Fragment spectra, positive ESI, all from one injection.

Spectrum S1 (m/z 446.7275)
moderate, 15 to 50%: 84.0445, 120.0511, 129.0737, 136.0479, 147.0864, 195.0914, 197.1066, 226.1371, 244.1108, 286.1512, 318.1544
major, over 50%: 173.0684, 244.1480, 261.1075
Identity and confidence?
Small ions: 84.0445 C4H6NO+. Often a marker: 84.0445 (glutamate or glutamine fragment); isomers are possible. No confident formula. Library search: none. Retention 1.9 min.

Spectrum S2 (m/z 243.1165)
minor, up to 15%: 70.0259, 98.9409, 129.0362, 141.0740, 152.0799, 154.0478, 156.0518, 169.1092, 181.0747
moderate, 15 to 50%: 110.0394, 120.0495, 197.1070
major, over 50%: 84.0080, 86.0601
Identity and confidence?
Small ions: 86.0601 C4H8NO+, 84.0080 C3H2NO2+. No confident formula. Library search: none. Retention 2.1 min.

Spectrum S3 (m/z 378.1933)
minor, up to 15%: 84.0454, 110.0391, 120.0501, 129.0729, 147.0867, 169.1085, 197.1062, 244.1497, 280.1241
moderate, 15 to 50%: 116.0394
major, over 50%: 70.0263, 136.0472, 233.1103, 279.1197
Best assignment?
Probably not a sample metabolite as such: magnesium adduct ion, MgC11H31N4O7Na+. This scan alone may not settle the call. (p = 0.71). Retention 2.1 min.

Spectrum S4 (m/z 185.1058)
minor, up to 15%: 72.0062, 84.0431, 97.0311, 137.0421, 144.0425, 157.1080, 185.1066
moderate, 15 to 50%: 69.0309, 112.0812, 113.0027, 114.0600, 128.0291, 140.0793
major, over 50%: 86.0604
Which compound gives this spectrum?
No confident formula. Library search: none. Retention 2.1 min.

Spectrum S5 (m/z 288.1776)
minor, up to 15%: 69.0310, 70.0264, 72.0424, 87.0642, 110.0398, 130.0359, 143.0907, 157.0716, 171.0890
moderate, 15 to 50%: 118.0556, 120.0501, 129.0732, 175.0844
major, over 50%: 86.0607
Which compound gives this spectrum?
Probably not a sample metabolite as such: magnesium adduct ion, MgC11H26N3O4+. (p = 0.55). Retention 2.3 min.

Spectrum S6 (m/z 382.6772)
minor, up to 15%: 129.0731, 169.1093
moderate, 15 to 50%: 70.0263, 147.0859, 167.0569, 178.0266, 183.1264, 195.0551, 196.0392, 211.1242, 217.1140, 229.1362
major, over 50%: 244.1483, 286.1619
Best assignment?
No confident formula. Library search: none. Retention 2.3 min.

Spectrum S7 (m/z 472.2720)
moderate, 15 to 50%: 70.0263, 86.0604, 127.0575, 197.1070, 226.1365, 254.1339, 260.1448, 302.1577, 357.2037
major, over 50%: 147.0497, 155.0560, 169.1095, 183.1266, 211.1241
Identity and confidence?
Small ions: 86.0604 C4H8NO+. No confident formula. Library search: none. Retention 2.5 min.

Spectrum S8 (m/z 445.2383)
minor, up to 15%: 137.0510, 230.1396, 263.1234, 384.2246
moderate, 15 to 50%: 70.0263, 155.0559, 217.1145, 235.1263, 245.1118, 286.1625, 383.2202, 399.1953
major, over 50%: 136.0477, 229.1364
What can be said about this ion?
Probably not a sample metabolite as such: magnesium adduct ion, MgC17H38N2O8Na+. (p = 0.53). Retention 3.4 min.

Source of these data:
Sample origin: Micrococcus sp.
Acquired on: impact HD
Extract: SPE HLB, 100% MeOH elution
Material: culture extract of skin isolate
Medium: TSB
Setting: human skin isolate
Study: Human Skin Microbiome Isolates
